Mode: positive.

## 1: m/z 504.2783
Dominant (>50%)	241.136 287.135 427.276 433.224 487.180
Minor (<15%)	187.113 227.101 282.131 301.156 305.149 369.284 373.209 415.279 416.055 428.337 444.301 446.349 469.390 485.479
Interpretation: Tentative composition C24H42NO10+. A better scan would help confirm this. tR 9.3 min.

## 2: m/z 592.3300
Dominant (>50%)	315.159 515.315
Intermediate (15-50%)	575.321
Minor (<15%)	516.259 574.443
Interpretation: Ion formula C28H50NO12+; adduct and structure open. A better scan would help confirm this. Some main peaks are unassigned, so the spectrum may be mixed. tR 9.5 min.

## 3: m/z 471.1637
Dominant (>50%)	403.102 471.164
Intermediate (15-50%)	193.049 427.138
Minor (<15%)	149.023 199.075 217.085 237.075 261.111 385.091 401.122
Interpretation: Tentative composition C25H27O9+. Estimated probability 0.54. tR 9.6 min.
Assigned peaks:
- 149.023 C8H5O3+
- 193.049 C10H9O4+
- 199.075 C13H11O2+
- 217.085 C13H13O3+
- 261.111 C15H17O4+
- 385.091 C20H17O8+ (loss of C5H10O)
- 401.122 C21H21O8+ (loss of C4H6O)
- 403.102 C20H19O9+ (loss of C5H8)
- 427.138 C23H23O8+ (loss of C2H4O)
- 471.164 precursor
Possible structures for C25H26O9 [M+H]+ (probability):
- O=C1OCCCCCOC(=O)c2ccc(cc2)C(=O)OCCOCCOC(=O)c2ccc1cc2 (in silico), p=0.09
- CC1(C)COC(=O)c2ccc(cc2)C(=O)OCCOCCOC(=O)c2ccc(cc2)C(=O)OC1 (in silico), p=0.03
- not listed, p=0.88

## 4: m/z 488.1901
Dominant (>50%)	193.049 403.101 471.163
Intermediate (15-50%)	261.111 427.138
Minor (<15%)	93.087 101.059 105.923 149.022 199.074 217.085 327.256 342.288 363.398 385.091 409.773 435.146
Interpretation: C25H30NO9+; most likely C25H26O9 as [M+NH4]+. No structure assigned. Estimated probability 0.78. tR 9.6 min.
Assigned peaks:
- 149.022 C8H5O3+
- 193.049 C10H9O4+
- 199.074 C13H11O2+
- 217.085 C13H13O3+
- 261.111 C15H17O4+
- 385.091 C20H17O8+ (loss of C5H13NO)
- 403.101 C20H19O9+ (loss of C5H11N)
- 427.138 C23H23O8+ (loss of C2H7NO)
- 471.163 C25H27O9+ (loss of NH3)
Possible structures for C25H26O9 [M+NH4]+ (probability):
- O=C1OCCCCCOC(=O)c2ccc(cc2)C(=O)OCCOCCOC(=O)c2ccc1cc2 (in silico), p=0.14
- not listed, p=0.86

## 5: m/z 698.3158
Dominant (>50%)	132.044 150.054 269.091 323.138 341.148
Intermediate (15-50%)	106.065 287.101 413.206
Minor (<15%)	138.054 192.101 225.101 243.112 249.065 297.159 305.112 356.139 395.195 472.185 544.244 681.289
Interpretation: Small ions: 106.065 C7H8N+. tR 9.7 min.

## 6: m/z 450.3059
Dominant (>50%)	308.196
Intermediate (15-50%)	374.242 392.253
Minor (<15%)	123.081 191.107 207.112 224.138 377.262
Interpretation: Unknown. tR 9.8 min.

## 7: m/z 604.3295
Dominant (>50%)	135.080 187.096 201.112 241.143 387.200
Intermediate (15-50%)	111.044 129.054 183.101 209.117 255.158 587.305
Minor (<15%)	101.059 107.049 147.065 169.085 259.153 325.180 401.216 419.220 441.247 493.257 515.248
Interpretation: Tentative composition C29H50NO12+. Estimated probability 0.60. tR 10.0 min.
Assigned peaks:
- 101.059 C5H9O2+
- 111.044 C6H7O2+
- 129.054 C6H9O3+
- 135.080 C9H11O+
- 169.085 C9H13O3+
- 183.101 C10H15O3+
- 187.096 C9H15O4+
- 201.112 C10H17O4+
- 209.117 C12H17O3+
- 241.143 C13H21O4+
- 255.158 C14H23O4+
- 259.153 C13H23O5+
- 387.200 C19H31O8+
- 401.216 C20H33O8+
- 441.247 C23H37O8+ (loss of C6H13NO4)
- 587.305 C29H47O12+ (loss of NH3)

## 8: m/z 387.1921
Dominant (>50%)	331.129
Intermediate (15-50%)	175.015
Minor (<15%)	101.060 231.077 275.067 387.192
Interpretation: Losses from the precursor: C4H8 to 331.129. Formula candidates: C19H32O6P+ 0.28. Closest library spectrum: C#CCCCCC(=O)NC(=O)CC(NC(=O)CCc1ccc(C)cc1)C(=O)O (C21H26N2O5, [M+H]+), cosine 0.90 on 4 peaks; too weak to name it. tR 10.0 min.

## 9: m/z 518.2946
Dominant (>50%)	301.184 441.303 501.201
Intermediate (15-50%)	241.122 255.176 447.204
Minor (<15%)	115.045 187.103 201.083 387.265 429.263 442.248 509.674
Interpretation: Tentative composition C25H44NO10+. A better scan would help confirm this. Some main peaks are unassigned, so the spectrum may be mixed. tR 10.1 min.

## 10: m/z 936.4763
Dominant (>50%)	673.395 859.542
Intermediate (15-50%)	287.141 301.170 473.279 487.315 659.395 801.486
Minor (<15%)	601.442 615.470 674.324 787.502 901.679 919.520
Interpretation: Tentative composition C44H74NO20+. Likely class: Carboxylic acids and derivatives. A better scan would help confirm this. Estimated probability 0.79. tR 10.3 min.
Assigned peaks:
- 287.141 C21H19O+
- 487.315 C25H45NO8+•
- 659.395 C34H59O12+
- 673.395 C31H61O15+

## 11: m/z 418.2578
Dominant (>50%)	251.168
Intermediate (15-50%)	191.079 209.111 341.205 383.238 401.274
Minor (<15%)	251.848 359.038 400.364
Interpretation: Ion formula C24H36NO5+; adduct and structure open. A better scan would help confirm this. Some main peaks are unassigned, so the spectrum may be mixed. tR 10.4 min.

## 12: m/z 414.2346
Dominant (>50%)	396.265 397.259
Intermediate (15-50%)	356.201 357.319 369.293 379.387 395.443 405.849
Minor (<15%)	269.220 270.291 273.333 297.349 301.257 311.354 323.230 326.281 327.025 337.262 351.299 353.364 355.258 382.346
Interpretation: Tentative composition C21H33N3NaO4+. Another ion of the same compound would help confirm this. tR 10.4 min.

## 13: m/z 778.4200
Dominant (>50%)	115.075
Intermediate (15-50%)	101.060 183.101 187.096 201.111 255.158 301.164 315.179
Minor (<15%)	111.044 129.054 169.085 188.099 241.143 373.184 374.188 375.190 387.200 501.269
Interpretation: Tentative composition C37H64NO16+. Estimated probability 0.51. tR 10.4 min.
Assigned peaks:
- 101.060 C5H9O2+
- 111.044 C6H7O2+
- 115.075 C6H11O2+
- 129.054 C6H9O3+
- 183.101 C10H15O3+
- 187.096 C9H15O4+
- 201.111 C10H17O4+
- 241.143 C13H21O4+
- 255.158 C14H23O4+
- 301.164 C15H25O6+
- 315.179 C16H27O6+
- 387.200 C19H31O8+
- 501.269 C25H41O10+

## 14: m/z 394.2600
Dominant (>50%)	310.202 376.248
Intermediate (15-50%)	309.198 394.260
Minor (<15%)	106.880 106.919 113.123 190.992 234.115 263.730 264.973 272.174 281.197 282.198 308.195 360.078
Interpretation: Formula candidates: C21H37N3O2P+ 0.17; C22H37ClN3O+ 0.09. tR 10.5 min.

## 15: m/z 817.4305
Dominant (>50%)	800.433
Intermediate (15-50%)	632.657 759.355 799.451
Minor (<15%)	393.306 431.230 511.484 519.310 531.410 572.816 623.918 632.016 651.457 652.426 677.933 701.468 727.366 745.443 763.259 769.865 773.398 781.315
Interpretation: Tentative composition C42H66NaO14+. Estimated probability 0.76. tR 10.6 min.
Assigned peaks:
- 519.310 C24H48NaO10+
- 759.355 C38H56NaO14+ (loss of C4H10)
- 800.433 C42H65NaO13+•

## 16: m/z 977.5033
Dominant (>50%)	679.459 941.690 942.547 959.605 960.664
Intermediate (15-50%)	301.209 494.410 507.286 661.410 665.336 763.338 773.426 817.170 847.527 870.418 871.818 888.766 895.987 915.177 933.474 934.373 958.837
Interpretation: Tentative composition C46H77N2O20+. Another ion of the same compound would help confirm this. tR 10.6 min.

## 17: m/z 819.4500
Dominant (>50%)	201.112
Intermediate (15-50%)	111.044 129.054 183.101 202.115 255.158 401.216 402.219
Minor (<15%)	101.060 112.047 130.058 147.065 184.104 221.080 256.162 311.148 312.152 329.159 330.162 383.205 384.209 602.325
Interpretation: Small ions: 111.044 C6H7O2+, 101.060 C5H9O2+. tR 10.6 min.

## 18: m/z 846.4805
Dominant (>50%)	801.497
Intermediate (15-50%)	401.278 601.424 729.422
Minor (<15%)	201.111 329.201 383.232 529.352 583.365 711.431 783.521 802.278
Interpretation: Tentative composition C42H72NO16+. A better scan would help confirm this. Some main peaks are unassigned, so the spectrum may be mixed. tR 10.9 min.

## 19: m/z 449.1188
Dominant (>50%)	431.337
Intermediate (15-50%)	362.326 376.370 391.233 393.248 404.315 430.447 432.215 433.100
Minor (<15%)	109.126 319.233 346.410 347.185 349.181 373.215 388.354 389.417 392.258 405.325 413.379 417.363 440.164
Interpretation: Tentative composition C23H22NaO8+. tR 10.9 min.

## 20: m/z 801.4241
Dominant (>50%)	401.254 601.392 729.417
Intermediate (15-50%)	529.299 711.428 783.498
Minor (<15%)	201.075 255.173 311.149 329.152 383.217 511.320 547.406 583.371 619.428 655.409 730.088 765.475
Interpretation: Tentative composition C40H65O16+. A better scan would help confirm this. Estimated probability 0.81. tR 11.0 min.
Assigned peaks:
- 201.075 C9H13O5+
- 329.152 C23H21O2+
- 401.254 C21H37O7+
- 529.299 C27H45O10+
- 601.392 C32H57O10+
- 711.428 C38H63O12+ (loss of C2H2O4)
Possible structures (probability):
- (AA-BD)2 cylic, O=C1CCCCC(=O)OCCCCOC(=O)CCCCC(=O)OCCCCO1 as [2M+H]+, p=0.12
- O=C1CCCCC(=O)OCCCCOC(=O)CCCCC(=O)OCCCCOC(=O)CCCCC(=O)OCCCCOC(=O)CCCCC(=O)OCCCCO1 as [M+H]+, p=0.08
- not listed, p=0.80

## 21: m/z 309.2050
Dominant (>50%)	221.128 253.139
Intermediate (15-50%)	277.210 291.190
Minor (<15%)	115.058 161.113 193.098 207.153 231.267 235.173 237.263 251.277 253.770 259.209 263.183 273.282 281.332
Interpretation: Ion formula C18H29O4+; adduct and structure open. A better scan would help confirm this. Some main peaks are unassigned, so the spectrum may be mixed. tR 11.1 min.

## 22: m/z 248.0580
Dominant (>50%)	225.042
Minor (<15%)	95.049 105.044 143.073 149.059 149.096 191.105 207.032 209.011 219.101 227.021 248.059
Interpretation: Reads as siloxane background ion. Estimated probability 0.95. tR 11.1 min.

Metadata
Source: Homo sapiens
Instrument: LTQ Orbitrap Velos
Material: primary lung fibroblasts
Treatment: icMERS-CoV infection
Time: 0 h
Method: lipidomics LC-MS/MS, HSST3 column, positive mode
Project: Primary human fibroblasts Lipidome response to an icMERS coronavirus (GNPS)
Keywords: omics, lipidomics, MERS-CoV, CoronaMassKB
